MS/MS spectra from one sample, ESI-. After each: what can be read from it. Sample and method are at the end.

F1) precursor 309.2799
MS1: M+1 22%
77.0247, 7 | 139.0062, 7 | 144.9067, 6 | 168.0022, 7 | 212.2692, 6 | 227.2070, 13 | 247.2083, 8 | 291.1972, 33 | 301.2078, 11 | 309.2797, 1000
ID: Ion C20H37O2-, likely [M-H]- of C20H38O2; structure open. It comes off at 357 s. CE 25.

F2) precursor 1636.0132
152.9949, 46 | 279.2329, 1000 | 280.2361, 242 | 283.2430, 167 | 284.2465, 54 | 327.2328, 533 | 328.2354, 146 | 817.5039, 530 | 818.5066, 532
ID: Tentative composition C92H149O20P2-. Class: Glycerophospholipids. This ion alone may not settle the call. Estimated probability 0.89. It comes off at 360 s. CE 25.
Fragment ions: 152.9949: C3H6O5P-; 279.2329: C18H31O2-; 283.2430: C21H31-; 327.2328: C22H31O2-

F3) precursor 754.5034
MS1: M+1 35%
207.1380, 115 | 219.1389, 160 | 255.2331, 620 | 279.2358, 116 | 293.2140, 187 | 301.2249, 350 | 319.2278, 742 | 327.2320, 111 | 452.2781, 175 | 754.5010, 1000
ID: Ion C41H73NO9P-, likely [M-H]- of C41H74NO9P; structure open. Class: Glycerophospholipids. Estimated probability 0.94. It comes off at 363 s. CE 25.
Fragment ions: 207.1380: C13H19O2-; 219.1389: C14H19O2-; 255.2331: C16H31O2-; 293.2140: C21H27N-•; 319.2278: C20H31O3-; 327.2320: C22H31O2-; 452.2781: C21H43NO7P-; 754.5010: C41H73NO9P- (precursor)

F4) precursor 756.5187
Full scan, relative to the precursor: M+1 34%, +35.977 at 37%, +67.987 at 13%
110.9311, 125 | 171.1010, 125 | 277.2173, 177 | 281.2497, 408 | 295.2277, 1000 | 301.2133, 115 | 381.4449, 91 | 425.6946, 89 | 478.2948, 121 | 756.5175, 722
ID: A weak lead: PE 36:3;O, C41H76NO9P, [M-H]-. Estimated probability 0.68. It comes off at 374 s. CE 25.
Fragment ions: 277.2173: C18H29O2-; 295.2277: C18H31O3-; 478.2948: C23H45NO7P-; 756.5175: C41H75NO9P- (precursor)

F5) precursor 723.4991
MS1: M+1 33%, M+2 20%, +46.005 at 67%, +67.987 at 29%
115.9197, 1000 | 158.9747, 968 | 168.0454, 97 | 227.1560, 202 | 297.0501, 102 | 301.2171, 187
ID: Tentative composition C41H72O8P-. This ion alone may not settle the call. Some main peaks are unassigned, so the spectrum may be mixed. It comes off at 381 s. CE 25.

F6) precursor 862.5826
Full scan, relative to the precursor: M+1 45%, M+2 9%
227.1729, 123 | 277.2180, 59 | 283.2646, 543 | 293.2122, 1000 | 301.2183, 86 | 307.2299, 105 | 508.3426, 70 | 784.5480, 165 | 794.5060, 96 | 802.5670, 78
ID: A weak lead: PC 36:2;O2, C44H84NO10P, [M+HCOO]-. Estimated probability 0.51. It comes off at 403 s. CE 25.
Fragment ions: 277.2180: C18H29O2-; 283.2646: C18H35O2-; 293.2122: C18H29O3-; 307.2299: C22H29N-•; 784.5480: C43H79NO9P- (C2H6O3 lost)

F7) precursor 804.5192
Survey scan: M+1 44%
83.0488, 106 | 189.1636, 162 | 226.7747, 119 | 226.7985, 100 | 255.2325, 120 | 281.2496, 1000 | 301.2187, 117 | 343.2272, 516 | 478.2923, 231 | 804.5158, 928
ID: Composition C45H75NO9P-; not identified further. It comes off at 407 s. CE 25.

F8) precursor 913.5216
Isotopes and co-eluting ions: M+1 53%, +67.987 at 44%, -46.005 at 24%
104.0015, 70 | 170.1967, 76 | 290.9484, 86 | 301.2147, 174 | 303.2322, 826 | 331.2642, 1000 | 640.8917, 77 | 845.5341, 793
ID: Tentative composition C49H79NaO12P-. This ion alone may not settle the call. Estimated probability 0.59. It comes off at 416 s. CE 25.
Fragment ions: 301.2147: C18H30NaO2-; 303.2322: C20H31O2-; 331.2642: C22H35O2-; 845.5341: C48H78O10P- (CHNaO2 lost)

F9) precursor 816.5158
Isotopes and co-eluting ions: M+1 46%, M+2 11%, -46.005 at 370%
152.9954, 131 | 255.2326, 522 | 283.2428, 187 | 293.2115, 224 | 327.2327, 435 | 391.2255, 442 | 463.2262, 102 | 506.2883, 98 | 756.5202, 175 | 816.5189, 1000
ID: No confident formula. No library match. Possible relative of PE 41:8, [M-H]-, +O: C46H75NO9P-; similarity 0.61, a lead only. It comes off at 439 s. CE 25.

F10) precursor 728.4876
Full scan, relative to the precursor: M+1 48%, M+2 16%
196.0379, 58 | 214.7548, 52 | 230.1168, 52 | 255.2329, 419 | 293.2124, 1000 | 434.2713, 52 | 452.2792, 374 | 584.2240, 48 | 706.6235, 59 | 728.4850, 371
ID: Ion C39H71NO9P-, likely [M-H]- of C39H72NO9P; structure open. Class: Glycerophospholipids. Estimated probability 0.97. It comes off at 442 s. CE 25.
Fragment ions: 196.0379: C5H11NO5P-; 230.1168: C7H21NO5P-; 255.2329: C16H31O2-; 293.2124: C18H29O3-; 452.2792: C21H43NO7P-; 728.4850: C39H71NO9P- (precursor)

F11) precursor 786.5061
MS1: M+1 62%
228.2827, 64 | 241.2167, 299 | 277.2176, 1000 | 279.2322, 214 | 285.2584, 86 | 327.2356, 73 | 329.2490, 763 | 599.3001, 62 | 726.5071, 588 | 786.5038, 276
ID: Tentative composition C43H74NNaO8P-. This ion alone may not settle the call. Estimated probability 0.70. It comes off at 445 s. CE 25.
Fragment ions: 241.2167: C15H29O2-; 277.2176: C18H29O2-; 279.2322: C18H31O2-; 285.2584: C21H33-; 329.2490: C22H33O2-; 786.5038: C43H74NNaO8P- (precursor)

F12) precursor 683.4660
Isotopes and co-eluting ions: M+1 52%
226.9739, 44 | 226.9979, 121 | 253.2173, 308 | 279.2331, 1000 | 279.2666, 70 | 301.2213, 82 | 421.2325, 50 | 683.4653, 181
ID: Likely the lipid PA 35:3 (C38H69O8P, [M-H]-). Estimated probability 0.71. It comes off at 458 s. CE 25.
Fragment ions: 253.2173: C16H29O2-; 279.2331: C18H31O2-; 683.4653: C38H68O8P- (precursor)

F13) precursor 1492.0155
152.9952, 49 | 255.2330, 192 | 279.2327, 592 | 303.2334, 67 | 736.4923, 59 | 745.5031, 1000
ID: Tentative composition C80H149O20P2-. This ion alone may not settle the call. Some main peaks are unassigned, so the spectrum may be mixed. It comes off at 478 s. CE 25.

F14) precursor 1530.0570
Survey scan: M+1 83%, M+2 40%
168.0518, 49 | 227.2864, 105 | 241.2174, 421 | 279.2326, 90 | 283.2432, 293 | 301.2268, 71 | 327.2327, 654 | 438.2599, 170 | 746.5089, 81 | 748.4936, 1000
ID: Tentative composition C86H151N2O16P2-. This ion alone may not settle the call. Estimated probability 0.63. It comes off at 484 s. CE 25.
Fragment ions: 168.0518: C4H10NO6-; 241.2174: C15H29O2-; 279.2326: C18H31O2-

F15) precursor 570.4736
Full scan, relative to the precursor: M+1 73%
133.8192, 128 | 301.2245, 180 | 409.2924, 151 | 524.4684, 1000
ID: Tentative composition C33H64NO6-. Estimated probability 0.81. It comes off at 489 s. CE 25.
Fragment ions: 524.4684: C32H62NO4- (CH2O2 lost)

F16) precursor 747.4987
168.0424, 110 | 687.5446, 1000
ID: Composition C43H72O8P-; not identified further. A better scan would help confirm this. Some main peaks are unassigned, so the spectrum may be mixed. The spectrum may be mixed. It comes off at 502 s. CE 25.

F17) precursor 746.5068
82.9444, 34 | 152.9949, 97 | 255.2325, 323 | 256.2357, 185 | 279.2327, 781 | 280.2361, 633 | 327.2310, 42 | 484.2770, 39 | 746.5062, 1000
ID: Tentative composition C40H74O10P-. It comes off at 507 s. CE 25.

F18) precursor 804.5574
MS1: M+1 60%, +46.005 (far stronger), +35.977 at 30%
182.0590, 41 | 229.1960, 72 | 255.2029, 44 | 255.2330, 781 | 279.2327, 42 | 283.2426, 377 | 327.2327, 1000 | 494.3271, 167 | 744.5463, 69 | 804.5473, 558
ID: Likely the lipid PC 38:6 (C46H80NO8P, [M-H]-). Estimated probability 0.84. It comes off at 514 s. CE 25.
Fragment ions: 182.0590: C5H13NO4P-; 229.1960: C17H25-; 255.2330: C16H31O2-; 279.2327: C18H31O2-; 283.2426: C21H31-; 327.2327: C22H31O2-; 494.3271: C31H44NO4-; 804.5473: C46H79NO8P- (precursor)

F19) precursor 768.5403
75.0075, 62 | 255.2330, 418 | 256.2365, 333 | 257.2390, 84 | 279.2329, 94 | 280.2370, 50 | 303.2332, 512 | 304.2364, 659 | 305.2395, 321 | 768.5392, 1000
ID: Tentative composition C39H79NO11P-. This ion alone may not settle the call. Estimated probability 0.58. It comes off at 527 s. CE 25.
Fragment ions: 255.2330: C16H31O2-; 279.2329: C18H31O2-; 303.2332: C20H31O2-; 768.5392: C39H79NO11P- (precursor)

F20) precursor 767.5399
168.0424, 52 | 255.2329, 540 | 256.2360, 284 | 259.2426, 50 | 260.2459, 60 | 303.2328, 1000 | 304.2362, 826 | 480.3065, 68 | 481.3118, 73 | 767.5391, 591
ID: [M-H]- of C43H78NO8P; a weak lead is CCC=CCC=CCC=CCC=CCCCCCCC(=O)OCC(COP(=O)(O)OCCN(C)C)OC(=O)CCCCCCCCCCCCCCC or something close to it. Class: Glycerophospholipids. The selected precursor is its M+1 isotope peak. Estimated probability 0.51. It comes off at 532 s. CE 25.

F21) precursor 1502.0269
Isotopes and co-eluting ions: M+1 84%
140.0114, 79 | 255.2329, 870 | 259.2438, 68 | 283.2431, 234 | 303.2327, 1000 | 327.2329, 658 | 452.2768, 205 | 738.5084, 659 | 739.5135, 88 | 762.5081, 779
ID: Tentative composition C84H147N2O16P2-. This ion alone may not settle the call. Estimated probability 0.76. It comes off at 541 s. CE 25.
Fragment ions: 140.0114: C2H7NO4P-; 255.2329: C16H31O2-; 259.2438: C19H31-; 303.2327: C20H31O2-; 452.2768: C21H43NO7P-

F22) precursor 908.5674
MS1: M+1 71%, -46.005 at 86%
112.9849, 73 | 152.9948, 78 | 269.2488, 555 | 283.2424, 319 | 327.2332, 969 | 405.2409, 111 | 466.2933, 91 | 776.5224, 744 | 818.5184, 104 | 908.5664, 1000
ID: Tentative composition C49H83NO12P-. Class: Glycerophospholipids. Estimated probability 0.80. It comes off at 542 s. CE 25.
Fragment ions: 152.9948: C3H6O5P-; 269.2488: C17H33O2-; 283.2424: C21H31-; 327.2332: C22H31O2-; 405.2409: C20H38O6P-; 466.2933: C22H45NO7P-; 776.5224: C44H75NO8P-; 908.5664: C49H83NO12P- (precursor)

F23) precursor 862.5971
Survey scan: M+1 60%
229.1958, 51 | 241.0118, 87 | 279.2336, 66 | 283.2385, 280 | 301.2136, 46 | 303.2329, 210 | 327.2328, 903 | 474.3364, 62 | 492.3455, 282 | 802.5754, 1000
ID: Likely the lipid PC O-40:7 (C48H84NO7P, [M+HCOO]-). Estimated probability 0.86. It comes off at 542 s. CE 25.
Fragment ions: 229.1958: C17H25-; 241.0118: C6H10O8P-; 279.2336: C18H31O2-; 303.2329: C20H31O2-; 327.2328: C22H31O2-; 492.3455: C25H51NO6P-; 802.5754: C47H81NO7P- (C2H4O2 lost)

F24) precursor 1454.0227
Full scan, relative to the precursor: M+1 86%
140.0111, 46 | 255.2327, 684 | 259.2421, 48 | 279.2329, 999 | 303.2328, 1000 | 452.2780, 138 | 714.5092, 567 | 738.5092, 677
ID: Tentative composition C80H147N2O16P2-. Class: Glycerophospholipids. This ion alone may not settle the call. Estimated probability 0.89. It comes off at 549 s. CE 25.
Fragment ions: 140.0111: C2H7NO4P-; 255.2327: C16H31O2-; 259.2421: C19H31-; 279.2329: C18H31O2-; 303.2328: C20H31O2-; 452.2780: C21H43NO7P-

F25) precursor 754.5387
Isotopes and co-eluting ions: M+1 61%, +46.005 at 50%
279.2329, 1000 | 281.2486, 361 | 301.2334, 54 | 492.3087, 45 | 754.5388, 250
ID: [M-H]- of C42H78NO8P; a weak lead is PE-NMe(18:2(9Z,12Z)/18:1(11Z)), CCCCCC=CCC=CCCCCCCCC(=O)OCC(COP(=O)(O)OCCNC)OC(=O)CCCCCCCCCC=CCCCCCC or something close to it. Class: Glycerophospholipids. Estimated probability 0.51. It comes off at 555 s. CE 25.
Fragment ions: 279.2329: C18H31O2-; 281.2486: C18H33O2-; 492.3087: C24H47NO7P-; 754.5388: C42H77NO8P- (precursor)
Chance of each structure for C42H78NO8P [M-H]-: PE-NMe(18:2(9Z,12Z)/18:1(9Z)), CCCCCC=CCC=CCCCCCCCC(=O)OCC(COP(=O)(O)OCCNC)OC(=O)CCCCCCCC=CCCCCCCCC 0.15; PE-NMe(18:2(9Z,12Z)/18:1(11Z)), CCCCCC=CCC=CCCCCCCCC(=O)OCC(COP(=O)(O)OCCNC)OC(=O)CCCCCCCCCC=CCCCCCC 0.10; PE-NMe(18:1(11Z)/18:2(9Z,12Z)), CCCCCC=CCC=CCCCCCCCC(=O)OC(COC(=O)CCCCCCCCCC=CCCCCCC)COP(=O)(O)OCCNC 0.08; CCCCCC=CCC=CCCCCCCCC(=O)OC(COC=CCCCCCCCCC(C)C)COP(=O)(O)OCCNC(=O)CCCCC 0.08; PE-NMe(18:1(9Z)/18:2(9Z,12Z)), CCCCCC=CCC=CCCCCCCCC(=O)OC(COC(=O)CCCCCCCC=CCCCCCCCC)COP(=O)(O)OCCNC 0.07; not listed 0.52

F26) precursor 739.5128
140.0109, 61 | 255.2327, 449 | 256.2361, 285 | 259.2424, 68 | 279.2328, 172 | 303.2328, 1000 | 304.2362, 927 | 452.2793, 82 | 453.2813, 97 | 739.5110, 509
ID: [M-H]- of PE 36:4, C41H74NO8P. The selected precursor is its M+1 isotope peak. Estimated probability 0.91. It comes off at 558 s. CE 25.

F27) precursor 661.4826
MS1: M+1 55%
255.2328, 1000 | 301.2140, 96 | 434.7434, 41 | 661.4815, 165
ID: Likely CCCCCCCCCCCCCCCC(=O)OCC(COP(=O)(O)OC)OC(=O)CCCCCCCCCCCCCCC or a close isomer (C36H71O8P, [M-H]-). Class: Glycerophospholipids. Estimated probability 0.72. It comes off at 567 s. CE 25.
Fragment ions: 255.2328: C16H31O2-; 661.4815: C36H70O8P- (precursor)
Chance of each structure for C36H71O8P [M-H]-: CCCCCCCCCCCCCCCC(=O)OCC(COP(=O)(O)OC)OC(=O)CCCCCCCCCCCCCCC 0.72; not listed 0.28

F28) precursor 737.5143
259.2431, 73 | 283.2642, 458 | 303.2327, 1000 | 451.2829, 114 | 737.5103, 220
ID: Ion C42H74O8P-, likely [M-H]- of C42H75O8P; structure open. Class: Glycerophospholipids. Estimated probability 0.99. It comes off at 574 s. CE 25.
Fragment ions: 259.2431: C19H31-; 283.2642: C18H35O2-; 303.2327: C20H31O2-; 451.2829: C22H44O7P-; 737.5103: C42H74O8P- (precursor)
Chance of each structure for C42H75O8P [M-H]-: CCCCCC=CCC=CCC=CCC=CCCCC(=O)OC(COC(=O)CCCCCCCCCCCCCCCCC)COP(=O)(O)OC (in silico) 0.12; CCCC=CCC=CCCCCCCCC(=O)OCC(COP(=O)(O)OC)OC(=O)CCCCCCCCCCCC=CCC=CCCCCC 0.07; CCC=CCC=CCC=CCCCCCCCC(=O)OC(COC(=O)CCCCCCCCCC=CCCCCCCCC)COP(=O)(O)OC 0.04; not listed 0.77

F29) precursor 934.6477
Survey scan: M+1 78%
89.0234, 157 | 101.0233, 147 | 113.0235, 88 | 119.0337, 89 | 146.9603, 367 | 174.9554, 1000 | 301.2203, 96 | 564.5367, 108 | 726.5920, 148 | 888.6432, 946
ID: Composition C49H92NO15-; not identified further. It comes off at 581 s. CE 25.

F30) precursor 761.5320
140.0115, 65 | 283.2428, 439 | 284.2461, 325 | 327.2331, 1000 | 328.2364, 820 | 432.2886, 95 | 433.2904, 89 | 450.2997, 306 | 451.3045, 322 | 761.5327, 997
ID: Composition C44H75NO7P-; not identified further. Class: Glycerophospholipids. The selected precursor is its M+1 isotope peak. Estimated probability 0.97. It comes off at 584 s. CE 25.

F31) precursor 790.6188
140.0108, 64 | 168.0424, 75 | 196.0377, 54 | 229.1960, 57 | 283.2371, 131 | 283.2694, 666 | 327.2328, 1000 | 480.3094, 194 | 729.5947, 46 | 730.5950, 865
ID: Tentative composition C43H86N2O8P-. The selected precursor is its M+1 isotope peak. The spectrum may be mixed. It comes off at 617 s. CE 25.

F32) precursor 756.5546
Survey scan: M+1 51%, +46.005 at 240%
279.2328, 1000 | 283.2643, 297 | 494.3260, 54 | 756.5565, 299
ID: Ion C42H79NO8P-, likely [M-H]- of C42H80NO8P; structure open. Class: Glycerophospholipids. Estimated probability 0.95. It comes off at 621 s. CE 25.
Fragment ions: 279.2328: C18H31O2-; 283.2643: C18H35O2-; 494.3260: C24H49NO7P-; 756.5565: C42H79NO8P- (precursor)
Chance of each structure for C42H80NO8P [M-H]-: PE-NMe(18:2(9Z,12Z)/18:0), CCCCCC=CCC=CCCCCCCCC(=O)OCC(COP(=O)(O)OCCNC)OC(=O)CCCCCCCCCCCCCCCCC 0.30; not listed 0.70

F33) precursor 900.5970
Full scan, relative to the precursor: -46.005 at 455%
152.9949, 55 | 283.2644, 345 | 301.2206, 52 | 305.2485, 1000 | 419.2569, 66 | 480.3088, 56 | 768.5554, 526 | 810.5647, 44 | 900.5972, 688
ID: Tentative composition C48H87NO12P-. This ion alone may not settle the call. Estimated probability 0.51. It comes off at 622 s. CE 25.
Fragment ions: 152.9949: C3H6O5P-; 283.2644: C18H35O2-; 305.2485: C20H33O2-; 419.2569: C21H40O6P-; 480.3088: C23H47NO7P-; 768.5554: C43H79NO8P-; 810.5647: C45H81NO9P- (C3H6O3 lost); 900.5972: C48H87NO12P- (precursor)

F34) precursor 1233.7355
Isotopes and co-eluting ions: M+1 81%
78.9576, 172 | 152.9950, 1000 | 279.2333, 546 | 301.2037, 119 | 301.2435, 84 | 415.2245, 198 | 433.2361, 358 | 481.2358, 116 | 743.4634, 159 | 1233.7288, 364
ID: Ion C67H111O16P2-, likely [M-H]- of C67H112O16P2; structure open. Class: Glycerophospholipids. Estimated probability 0.81. It comes off at 634 s. CE 25.
Fragment ions: 152.9950: C3H6O5P-; 279.2333: C18H31O2-; 415.2245: C21H36O6P-; 433.2361: C21H38O7P-; 481.2358: C25H38O7P-; 1233.7288: C67H111O16P2- (precursor)
Chance of each structure for C67H112O16P2 [M-H]-: CCC=CCC=CCC=CCC=CCC=CCC=CCCC(=O)OCC(O)COP(=O)(O)OCC(O)COP(=O)(O)OCC(COC(=O)CCCCCCCC=CCC=CCCCCC)OC(=O)CCCCCCCC=CCC=CCCCCC 0.18; not listed 0.82

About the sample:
Sample origin: Mus musculus
MS platform: Thermo Q Exactive Plus Orbitrap
Genotype: wild type
Treatment: 24 h fasting, no NAC
Material: liver
Method: negative mode, reversed phase C18
Sample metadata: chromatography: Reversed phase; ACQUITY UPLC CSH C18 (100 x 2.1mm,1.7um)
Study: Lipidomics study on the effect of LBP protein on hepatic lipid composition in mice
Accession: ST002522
